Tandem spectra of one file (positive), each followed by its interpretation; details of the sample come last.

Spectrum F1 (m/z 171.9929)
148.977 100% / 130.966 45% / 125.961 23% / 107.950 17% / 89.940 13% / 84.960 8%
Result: Reads as inorganic or metal-containing ion. Estimated probability 0.80. Elutes at 245 s.

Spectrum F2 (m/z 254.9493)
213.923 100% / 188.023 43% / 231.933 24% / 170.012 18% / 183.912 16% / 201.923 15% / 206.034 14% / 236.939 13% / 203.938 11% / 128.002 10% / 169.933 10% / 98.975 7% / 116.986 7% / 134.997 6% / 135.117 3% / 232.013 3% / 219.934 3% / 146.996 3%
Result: Reads as inorganic or metal-containing ion. A better scan would help confirm this. Estimated probability 0.78. Elutes at 251 s.

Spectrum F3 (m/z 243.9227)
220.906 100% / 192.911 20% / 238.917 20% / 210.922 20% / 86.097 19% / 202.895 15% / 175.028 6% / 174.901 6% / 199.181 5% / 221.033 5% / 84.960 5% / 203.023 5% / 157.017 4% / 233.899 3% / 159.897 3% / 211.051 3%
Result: Reads as inorganic or metal-containing ion. Estimated probability 0.80. Elutes at 251 s.

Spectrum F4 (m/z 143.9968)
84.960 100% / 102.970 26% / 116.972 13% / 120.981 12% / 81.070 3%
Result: Reads as inorganic or metal-containing ion. Estimated probability 0.80. Elutes at 251 s.

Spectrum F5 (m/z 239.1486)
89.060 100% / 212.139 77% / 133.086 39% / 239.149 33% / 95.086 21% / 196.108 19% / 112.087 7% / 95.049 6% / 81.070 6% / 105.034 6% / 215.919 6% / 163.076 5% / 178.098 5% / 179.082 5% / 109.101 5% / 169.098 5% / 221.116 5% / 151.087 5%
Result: [M+H]+ of C10H22O6, probably pentaethylene glycol, OCCOCCOCCOCCOCCO. Likely class: Organooxygen compounds. A better scan would help confirm this. Estimated probability 0.84. Elutes at 253 s.
Annotated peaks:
239.149: C10H23O6+ (precursor)
133.086: C6H13O3+ from *CCOCCOCCO
109.101: C8H13+ (loss of C2H10O6)
105.034: C7H5O+ (loss of C3H18O5)
95.086: C7H11+ (loss of C3H12O6)
95.049: C6H7O+ (loss of C4H16O5)
89.060: C4H9O2+ from *CCOCCO
81.070: C6H9+ (loss of C4H14O6)
Candidates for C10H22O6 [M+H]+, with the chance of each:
pentaethylene glycol, OCCOCCOCCOCCOCCO (84%)
not listed (16%)

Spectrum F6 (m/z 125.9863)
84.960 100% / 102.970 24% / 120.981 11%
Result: Reads as calcium adduct ion (CaC3H4NO2+). Estimated probability 0.65. Elutes at 254 s.

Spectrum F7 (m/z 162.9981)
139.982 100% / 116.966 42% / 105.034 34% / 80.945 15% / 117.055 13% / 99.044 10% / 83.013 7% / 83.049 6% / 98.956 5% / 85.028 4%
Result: Reads as inorganic or metal-containing ion. Estimated probability 0.80. Elutes at 263 s.

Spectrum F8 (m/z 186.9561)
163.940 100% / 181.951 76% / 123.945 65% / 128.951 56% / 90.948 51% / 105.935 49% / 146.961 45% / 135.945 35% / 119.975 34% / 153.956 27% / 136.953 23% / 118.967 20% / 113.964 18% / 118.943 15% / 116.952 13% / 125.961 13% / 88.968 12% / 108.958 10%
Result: Reads as inorganic or metal-containing ion. Estimated probability 0.80. Elutes at 263 s.

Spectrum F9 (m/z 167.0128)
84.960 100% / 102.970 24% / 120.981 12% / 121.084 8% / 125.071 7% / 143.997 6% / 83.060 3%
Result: Reads as inorganic or metal-containing ion. Estimated probability 0.80. Elutes at 264 s.

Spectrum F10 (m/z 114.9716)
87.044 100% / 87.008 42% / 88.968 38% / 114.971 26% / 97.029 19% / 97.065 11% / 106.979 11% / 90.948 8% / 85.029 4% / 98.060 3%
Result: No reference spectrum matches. Formula: undetermined. Elutes at 265 s.

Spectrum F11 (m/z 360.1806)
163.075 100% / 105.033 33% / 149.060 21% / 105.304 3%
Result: [M+NH4]+ of C20H22O5; a weak lead is Di(propylene glycol) dibenzoate, CC(COCC(C)OC(=O)c1ccccc1)OC(=O)c1ccccc1 or something close to it. Estimated probability 0.67. Elutes at 266 s.
Annotated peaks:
163.075: C10H11O2+ (loss of C10H15NO3)
149.060: C9H9O2+
105.033: C7H5O+
Candidates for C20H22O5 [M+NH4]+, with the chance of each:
Di(propylene glycol) dibenzoate, CC(COCC(C)OC(=O)c1ccccc1)OC(=O)c1ccccc1 (37%)
2-(2-benzoyloxypropoxy)propyl benzoate, CC(COC(=O)c1ccccc1)OCC(C)OC(=O)c1ccccc1 (16%)
2-(1-benzoyloxypropan-2-yloxy)propyl benzoate, CC(COC(=O)c1ccccc1)OC(C)COC(=O)c1ccccc1 (10%)
3-(3-benzoyloxypropoxy)propyl benzoate, O=C(OCCCOCCCOC(=O)c1ccccc1)c1ccccc1 (8%)
not listed (29%)

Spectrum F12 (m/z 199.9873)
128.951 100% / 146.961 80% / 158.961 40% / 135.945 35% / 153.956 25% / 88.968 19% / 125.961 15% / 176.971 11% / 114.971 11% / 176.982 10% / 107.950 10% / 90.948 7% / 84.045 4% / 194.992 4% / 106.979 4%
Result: Reads as inorganic or metal-containing ion. Estimated probability 0.80. Elutes at 267 s.

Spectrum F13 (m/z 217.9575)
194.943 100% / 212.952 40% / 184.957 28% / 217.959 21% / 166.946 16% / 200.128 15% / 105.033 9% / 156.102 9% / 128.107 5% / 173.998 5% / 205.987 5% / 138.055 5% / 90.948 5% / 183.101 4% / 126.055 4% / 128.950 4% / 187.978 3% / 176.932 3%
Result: Reads as inorganic or metal-containing ion. Estimated probability 0.80. Elutes at 267 s.

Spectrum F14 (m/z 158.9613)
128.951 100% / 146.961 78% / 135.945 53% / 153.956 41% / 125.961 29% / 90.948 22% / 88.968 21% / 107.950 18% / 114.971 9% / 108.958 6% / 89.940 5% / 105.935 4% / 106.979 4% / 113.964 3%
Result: Reads as inorganic or metal-containing ion. Estimated probability 0.80. Elutes at 267 s.

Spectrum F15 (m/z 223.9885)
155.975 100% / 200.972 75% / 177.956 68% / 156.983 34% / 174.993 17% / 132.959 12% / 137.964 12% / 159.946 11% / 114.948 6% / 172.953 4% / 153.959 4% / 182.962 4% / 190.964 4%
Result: Reads as inorganic or metal-containing ion. Estimated probability 0.80. Elutes at 271 s.

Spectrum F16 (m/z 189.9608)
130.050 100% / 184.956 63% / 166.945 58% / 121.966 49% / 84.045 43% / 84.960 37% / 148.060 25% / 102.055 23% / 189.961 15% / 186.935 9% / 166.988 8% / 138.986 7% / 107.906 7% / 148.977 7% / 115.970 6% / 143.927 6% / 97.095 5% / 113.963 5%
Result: Reads as inorganic or metal-containing ion. Estimated probability 0.65. Elutes at 271 s.

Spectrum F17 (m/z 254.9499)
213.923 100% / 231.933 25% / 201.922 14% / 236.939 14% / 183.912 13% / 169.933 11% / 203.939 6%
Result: Reads as inorganic or metal-containing ion. Estimated probability 0.80. Elutes at 273 s.

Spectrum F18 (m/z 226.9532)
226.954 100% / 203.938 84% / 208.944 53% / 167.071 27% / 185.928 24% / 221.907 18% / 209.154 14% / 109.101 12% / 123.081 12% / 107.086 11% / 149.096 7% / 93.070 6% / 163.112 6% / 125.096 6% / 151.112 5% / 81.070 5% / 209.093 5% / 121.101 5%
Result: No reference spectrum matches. Formula: undetermined. Neutral losses: H2O to 208.944. Elutes at 274 s.

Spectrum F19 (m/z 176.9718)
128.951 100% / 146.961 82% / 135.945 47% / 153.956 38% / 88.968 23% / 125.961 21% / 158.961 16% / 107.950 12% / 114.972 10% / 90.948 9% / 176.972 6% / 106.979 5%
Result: Reads as inorganic or metal-containing ion. Estimated probability 0.80. Elutes at 274 s.

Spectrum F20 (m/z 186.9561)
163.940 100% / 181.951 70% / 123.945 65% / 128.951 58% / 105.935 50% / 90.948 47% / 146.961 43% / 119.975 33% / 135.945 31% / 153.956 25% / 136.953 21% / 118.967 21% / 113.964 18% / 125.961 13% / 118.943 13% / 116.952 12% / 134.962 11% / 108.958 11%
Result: Reads as inorganic or metal-containing ion. Estimated probability 0.80. Elutes at 286 s.

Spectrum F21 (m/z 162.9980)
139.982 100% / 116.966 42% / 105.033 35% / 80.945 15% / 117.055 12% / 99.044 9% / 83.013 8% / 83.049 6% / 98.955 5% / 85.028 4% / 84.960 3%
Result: Reads as inorganic or metal-containing ion. A better scan would help confirm this. Estimated probability 0.78. Elutes at 287 s.

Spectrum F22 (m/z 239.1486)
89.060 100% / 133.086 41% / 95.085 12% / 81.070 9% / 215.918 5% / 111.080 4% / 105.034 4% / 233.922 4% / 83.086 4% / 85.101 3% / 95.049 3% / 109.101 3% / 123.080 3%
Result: [M+H]+ of C10H22O6, probably pentaethylene glycol, OCCOCCOCCOCCOCCO. Likely class: Organooxygen compounds. Estimated probability 0.75. Elutes at 291 s.
Annotated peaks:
133.086: C6H13O3+ from *CCOCCOCCO
111.080: C7H11O+ (loss of C3H12O5)
105.034: C7H5O+ (loss of C3H18O5)
95.085: C7H11+ (loss of C3H12O6)
89.060: C4H9O2+ from *CCOCCO
81.070: C6H9+ (loss of C4H14O6)
Candidates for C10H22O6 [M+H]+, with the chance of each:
pentaethylene glycol, OCCOCCOCCOCCOCCO (75%)
not listed (25%)

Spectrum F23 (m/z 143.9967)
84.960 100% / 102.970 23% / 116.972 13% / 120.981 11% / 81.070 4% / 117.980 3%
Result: Reads as inorganic or metal-containing ion. Estimated probability 0.80. Elutes at 291 s.

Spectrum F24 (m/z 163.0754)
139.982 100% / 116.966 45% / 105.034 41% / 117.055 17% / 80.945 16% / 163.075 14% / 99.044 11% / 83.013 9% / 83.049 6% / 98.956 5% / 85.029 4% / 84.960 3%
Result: Ion formula C10H11O2+; adduct and structure open. Possibly formed in the source. Much of the strong signal is not assigned to this ion. Elutes at 294 s.

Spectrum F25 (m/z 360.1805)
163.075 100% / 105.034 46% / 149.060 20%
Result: [M+NH4]+ of C20H22O5; a weak lead is Di(propylene glycol) dibenzoate, CC(COCC(C)OC(=O)c1ccccc1)OC(=O)c1ccccc1 or something close to it. Estimated probability 0.67. Elutes at 294 s.
Annotated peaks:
163.075: C10H11O2+ (loss of C10H15NO3)
149.060: C9H9O2+
105.034: C7H5O+
Candidates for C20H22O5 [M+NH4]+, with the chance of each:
Di(propylene glycol) dibenzoate, CC(COCC(C)OC(=O)c1ccccc1)OC(=O)c1ccccc1 (37%)
2-(2-benzoyloxypropoxy)propyl benzoate, CC(COC(=O)c1ccccc1)OCC(C)OC(=O)c1ccccc1 (16%)
2-(1-benzoyloxypropan-2-yloxy)propyl benzoate, CC(COC(=O)c1ccccc1)OC(C)COC(=O)c1ccccc1 (10%)
3-(3-benzoyloxypropoxy)propyl benzoate, O=C(OCCCOCCCOC(=O)c1ccccc1)c1ccccc1 (8%)
not listed (29%)
